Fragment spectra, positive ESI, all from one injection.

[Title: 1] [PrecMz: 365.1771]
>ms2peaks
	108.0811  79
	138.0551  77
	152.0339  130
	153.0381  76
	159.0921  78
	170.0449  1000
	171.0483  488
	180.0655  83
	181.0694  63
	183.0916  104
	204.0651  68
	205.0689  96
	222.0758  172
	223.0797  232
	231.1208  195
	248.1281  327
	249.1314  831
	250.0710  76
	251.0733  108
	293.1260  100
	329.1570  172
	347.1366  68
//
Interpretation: Precursor loses 2 H2O to 329.1570. Small ions: 159.0921 C10H11N2+, 138.0551 C7H8NO2+, 108.0811 C7H10N+. Observed at 15.3 min.

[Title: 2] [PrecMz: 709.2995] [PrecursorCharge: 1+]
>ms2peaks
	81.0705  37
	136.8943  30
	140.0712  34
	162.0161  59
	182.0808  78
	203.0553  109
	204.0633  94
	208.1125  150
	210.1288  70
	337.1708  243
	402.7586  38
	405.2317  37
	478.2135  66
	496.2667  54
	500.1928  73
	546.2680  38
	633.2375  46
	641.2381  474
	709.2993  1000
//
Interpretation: Precursor loses C5H8 to 641.2381. Small ions: 140.0712 C7H10NO2+, 81.0705 C6H9+. Observed at 15.4 min.

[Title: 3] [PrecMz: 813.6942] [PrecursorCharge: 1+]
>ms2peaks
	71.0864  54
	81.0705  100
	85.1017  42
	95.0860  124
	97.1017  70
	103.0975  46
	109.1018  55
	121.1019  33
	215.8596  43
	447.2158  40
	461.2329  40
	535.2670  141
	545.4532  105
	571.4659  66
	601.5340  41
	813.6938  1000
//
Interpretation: Ion formula probably C50H94NaO6+. Confidence 0.61. Observed at 15.4 min.
Fragment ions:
71.0864 C5H11+
81.0705 C6H9+
85.1017 C6H13+
95.0860 C7H11+
97.1017 C7H13+
109.1018 C8H13+
121.1019 C9H13+
545.4532 C33H62NaO4+
813.6938 C50H94NaO6+ precursor

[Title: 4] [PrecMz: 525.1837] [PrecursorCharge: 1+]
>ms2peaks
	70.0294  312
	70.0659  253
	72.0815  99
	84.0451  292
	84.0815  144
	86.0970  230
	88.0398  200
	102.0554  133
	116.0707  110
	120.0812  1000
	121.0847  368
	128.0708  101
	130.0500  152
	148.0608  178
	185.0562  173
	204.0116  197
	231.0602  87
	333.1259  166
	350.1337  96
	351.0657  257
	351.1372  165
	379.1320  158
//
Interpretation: Small ions: 148.0608 C5H10NO4+, 130.0500 C5H8NO3+, 128.0708 C6H10NO2+, 120.0812 C8H10N+, 116.0707 C5H10NO2+, 102.0554 C4H8NO2+, 88.0398 C3H6NO2+, 86.0970 C5H12N+, 84.0815 C5H10N+, 84.0451 C4H6NO+, 72.0815 C4H10N+, 70.0294 C3H4NO+. Formula candidates: C23H33N4O6S2+ 0.10. Observed at 15.6 min.

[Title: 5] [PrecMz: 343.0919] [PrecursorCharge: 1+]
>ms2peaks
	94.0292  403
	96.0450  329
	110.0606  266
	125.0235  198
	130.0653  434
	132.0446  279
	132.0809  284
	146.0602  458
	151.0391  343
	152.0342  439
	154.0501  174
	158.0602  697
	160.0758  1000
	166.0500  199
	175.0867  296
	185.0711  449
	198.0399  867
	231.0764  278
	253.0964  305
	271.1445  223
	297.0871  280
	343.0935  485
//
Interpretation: Likely formula C17H14N2O6 ([M+H]+, ion C17H15N2O6+). Confidence 0.82. Observed at 15.6 min.
Fragment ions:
94.0292 C5H4NO+
96.0450 C5H6NO+
110.0606 C6H8NO+
125.0235 C6H5O3+
130.0653 C9H8N+
132.0446 C8H6NO+
132.0809 C9H10N+
146.0602 C9H8NO+ (C8H7NO5 lost)
151.0391 C8H7O3+ (C9H8N2O3 lost)
152.0342 C7H6NO3+ (C10H9NO3 lost)
154.0501 C7H8NO3+ (C10H7NO3 lost)
158.0602 C10H8NO+ (C7H7NO5 lost)
160.0758 C10H10NO+ (C7H5NO5 lost)
166.0500 C8H8NO3+ (C9H7NO3 lost)
175.0867 C10H11N2O+ (C7H4O5 lost)
185.0711 C11H9N2O+ (C6H6O5 lost)
198.0399 C8H8NO5+ (C9H7NO lost)
231.0764 C12H11N2O3+ (C5H4O3 lost)
297.0871 C16H13N2O4+ (CH2O2 lost)
343.0935 C17H15N2O6+ precursor

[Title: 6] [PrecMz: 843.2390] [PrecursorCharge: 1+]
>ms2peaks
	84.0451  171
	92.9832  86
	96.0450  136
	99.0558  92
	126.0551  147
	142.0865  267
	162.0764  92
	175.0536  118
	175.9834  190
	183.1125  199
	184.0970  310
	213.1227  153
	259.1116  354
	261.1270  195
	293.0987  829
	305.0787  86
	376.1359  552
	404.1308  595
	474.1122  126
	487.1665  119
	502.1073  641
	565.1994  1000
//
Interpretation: Small ions: 162.0764 C6H12NO4+, 142.0865 C7H12NO2+, 126.0551 C6H8NO2+, 99.0558 C4H7N2O+, 96.0450 C5H6NO+, 84.0451 C4H6NO+. Observed at 15.7 min.

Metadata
Species: Streptomyces pratensis
Instrument: Q Exactive
Medium: SY
Genotype: wild type
Extract: PBS
Data set: Comparative genomics metabolomics analysis of Streptomyces species
